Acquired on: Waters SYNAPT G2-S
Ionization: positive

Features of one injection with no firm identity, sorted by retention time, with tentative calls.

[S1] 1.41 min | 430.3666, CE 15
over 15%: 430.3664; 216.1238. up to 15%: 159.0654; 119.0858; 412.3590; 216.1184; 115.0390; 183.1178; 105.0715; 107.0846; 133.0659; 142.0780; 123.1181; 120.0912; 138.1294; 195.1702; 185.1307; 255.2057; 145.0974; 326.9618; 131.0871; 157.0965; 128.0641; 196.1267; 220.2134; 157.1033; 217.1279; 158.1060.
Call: Losses from the precursor: H2O to 412.3590. Fragments with one fitting formula: 123.1181 C9H15+, 119.0858 C9H11+, 115.0390 C5H7O3+. The spectrum may be mixed.

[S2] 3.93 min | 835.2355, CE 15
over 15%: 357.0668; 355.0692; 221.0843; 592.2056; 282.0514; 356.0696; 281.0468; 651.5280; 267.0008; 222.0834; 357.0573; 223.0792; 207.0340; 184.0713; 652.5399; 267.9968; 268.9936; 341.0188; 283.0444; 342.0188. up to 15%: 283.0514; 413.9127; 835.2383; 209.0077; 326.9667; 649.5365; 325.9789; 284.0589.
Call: Reads as siloxane background ion. The spectrum may be mixed.

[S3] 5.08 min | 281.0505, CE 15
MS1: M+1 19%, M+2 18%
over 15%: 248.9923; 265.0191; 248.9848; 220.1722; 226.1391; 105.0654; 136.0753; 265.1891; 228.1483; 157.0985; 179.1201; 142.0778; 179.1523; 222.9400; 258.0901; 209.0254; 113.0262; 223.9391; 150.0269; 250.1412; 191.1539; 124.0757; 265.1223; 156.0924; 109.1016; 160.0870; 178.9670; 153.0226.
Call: Unassigned.

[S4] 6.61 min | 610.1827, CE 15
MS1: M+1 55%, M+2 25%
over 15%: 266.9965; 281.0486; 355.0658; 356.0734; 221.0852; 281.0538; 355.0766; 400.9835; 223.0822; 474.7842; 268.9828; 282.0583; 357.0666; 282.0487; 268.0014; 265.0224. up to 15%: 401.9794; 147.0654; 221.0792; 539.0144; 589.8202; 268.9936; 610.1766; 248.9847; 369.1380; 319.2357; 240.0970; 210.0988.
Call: Reads as siloxane background ion. This scan alone may not settle the call.

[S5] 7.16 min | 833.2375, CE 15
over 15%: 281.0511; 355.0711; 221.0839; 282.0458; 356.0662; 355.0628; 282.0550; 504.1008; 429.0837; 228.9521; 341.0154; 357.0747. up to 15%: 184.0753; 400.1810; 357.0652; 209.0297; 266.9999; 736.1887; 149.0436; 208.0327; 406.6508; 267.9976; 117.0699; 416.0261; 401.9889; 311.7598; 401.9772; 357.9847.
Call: Fragments with one fitting formula: 117.0699 C9H9+.

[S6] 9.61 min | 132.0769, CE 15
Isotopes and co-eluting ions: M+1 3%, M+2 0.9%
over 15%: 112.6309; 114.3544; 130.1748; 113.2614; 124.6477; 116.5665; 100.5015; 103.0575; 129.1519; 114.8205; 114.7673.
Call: Ion formula probably C4H10N3O2+. Much of the strong signal is not assigned to this ion.

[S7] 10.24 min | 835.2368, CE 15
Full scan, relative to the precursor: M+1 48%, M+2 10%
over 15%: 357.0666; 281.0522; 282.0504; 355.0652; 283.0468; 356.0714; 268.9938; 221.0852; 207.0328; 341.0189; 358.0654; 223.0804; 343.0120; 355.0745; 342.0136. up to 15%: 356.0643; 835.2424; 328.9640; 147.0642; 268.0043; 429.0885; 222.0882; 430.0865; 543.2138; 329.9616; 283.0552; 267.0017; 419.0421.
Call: Reads as siloxane background ion.

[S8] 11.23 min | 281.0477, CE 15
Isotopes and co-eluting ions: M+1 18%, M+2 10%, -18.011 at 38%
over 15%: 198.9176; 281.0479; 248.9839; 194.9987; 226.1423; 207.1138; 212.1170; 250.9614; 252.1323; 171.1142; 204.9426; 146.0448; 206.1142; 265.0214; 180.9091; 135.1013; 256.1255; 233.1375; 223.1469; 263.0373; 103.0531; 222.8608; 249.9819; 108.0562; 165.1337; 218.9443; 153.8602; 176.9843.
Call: Losses from the precursor: H2O to 263.0373.

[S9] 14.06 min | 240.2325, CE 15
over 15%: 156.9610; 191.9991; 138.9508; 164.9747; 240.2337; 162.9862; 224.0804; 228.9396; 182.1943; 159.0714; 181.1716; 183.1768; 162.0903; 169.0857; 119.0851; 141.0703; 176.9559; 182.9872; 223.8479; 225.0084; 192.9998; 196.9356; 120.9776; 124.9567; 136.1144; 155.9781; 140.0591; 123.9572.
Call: Not annotated.

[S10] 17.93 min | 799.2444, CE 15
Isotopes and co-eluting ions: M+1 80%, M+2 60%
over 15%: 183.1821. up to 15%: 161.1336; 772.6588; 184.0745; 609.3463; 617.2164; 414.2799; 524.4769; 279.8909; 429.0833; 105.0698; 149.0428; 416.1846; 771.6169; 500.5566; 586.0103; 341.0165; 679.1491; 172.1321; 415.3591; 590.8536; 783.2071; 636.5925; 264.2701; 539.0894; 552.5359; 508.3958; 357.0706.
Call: Fragments with one fitting formula: 161.1336 C12H17+, 105.0698 C8H9+.

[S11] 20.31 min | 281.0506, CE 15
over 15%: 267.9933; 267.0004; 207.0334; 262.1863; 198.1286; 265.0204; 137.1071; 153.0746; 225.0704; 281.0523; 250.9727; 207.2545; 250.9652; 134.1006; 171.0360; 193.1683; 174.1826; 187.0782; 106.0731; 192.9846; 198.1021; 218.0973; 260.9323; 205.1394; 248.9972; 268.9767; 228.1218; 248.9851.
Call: Not annotated.

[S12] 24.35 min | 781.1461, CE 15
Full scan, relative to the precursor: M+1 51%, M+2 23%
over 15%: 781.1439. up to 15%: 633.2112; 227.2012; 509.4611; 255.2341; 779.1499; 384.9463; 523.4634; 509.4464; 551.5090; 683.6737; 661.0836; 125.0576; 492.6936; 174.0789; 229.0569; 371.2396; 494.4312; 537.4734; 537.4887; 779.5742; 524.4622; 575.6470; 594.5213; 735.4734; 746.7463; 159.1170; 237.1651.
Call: Fragments with one fitting formula: 159.1170 C12H15+.
